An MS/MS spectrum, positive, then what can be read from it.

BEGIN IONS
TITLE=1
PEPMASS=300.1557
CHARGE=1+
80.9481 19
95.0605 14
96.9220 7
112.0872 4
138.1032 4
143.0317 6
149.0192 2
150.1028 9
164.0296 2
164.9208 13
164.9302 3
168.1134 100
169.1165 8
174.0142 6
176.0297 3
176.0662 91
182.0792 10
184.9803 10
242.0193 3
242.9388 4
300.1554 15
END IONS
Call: Neutral losses: C5H8O4 to 168.1134. Low-mass fragments fit 168.1134 C8H14N3O+, 150.1028 C8H12N3+, 95.0605 C5H7N2+. Observed at 21 s.

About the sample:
Sample origin: Homo sapiens
Mass spectrometer: Q Exactive
Study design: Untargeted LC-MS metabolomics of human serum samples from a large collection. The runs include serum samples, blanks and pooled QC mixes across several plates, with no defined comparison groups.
Sample metadata: material: serum
Project: U19 T1000 Serum Untargeted Metabolomics
